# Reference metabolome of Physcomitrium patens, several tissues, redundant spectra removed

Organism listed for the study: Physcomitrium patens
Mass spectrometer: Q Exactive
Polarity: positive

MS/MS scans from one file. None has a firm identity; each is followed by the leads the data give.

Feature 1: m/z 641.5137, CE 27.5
dominant at m/z 67.0550 [C5H7+]	81.0704 [C6H9+].
major at m/z 119.0860 [C9H11+]	641.5096 [precursor]	93.0704 [C7H9+]	95.0860 [C7H11+]	55.0551 [C4H7+]	91.0549 [C7H7+]	117.0700 [C9H9+]	83.0861 [C6H11+]	337.2748 [C21H37O3+]	131.0856 [C10H11+]	79.0548 [C6H7+]	147.1163 [C11H15+].
Interpretation: Tentative composition C41H69O5+. (p = 0.69)

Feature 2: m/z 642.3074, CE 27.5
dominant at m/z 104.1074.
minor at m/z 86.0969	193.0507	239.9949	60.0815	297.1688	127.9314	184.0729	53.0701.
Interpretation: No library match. No confident formula. By mass alone: 104.1074 C5H14NO+, 86.0969 C5H12N+. Often a marker: 104.1074 (choline); isomers are possible.

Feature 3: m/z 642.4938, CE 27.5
dominant at m/z 67.0549 [C5H7+]	95.0860 [C7H11+]	369.2263	109.1016 [C8H13+].
major at m/z 453.3579 [C27H49O5+]	467.3733 [C28H51O5+]	57.0707 [C4H9+].
minor at m/z 81.0705 [C6H9+]	71.0862 [C5H11+]	83.0860 [C6H11+]	69.0706 [C5H9+]	173.1169 [C9H17O3+]	55.0550 [C4H7+]	91.0546 [C7H7+].
Interpretation: Ion C36H68NO8+, likely [M+NH4]+ of C36H64O8; structure open. Class: Glycerolipids. (p = 0.79)
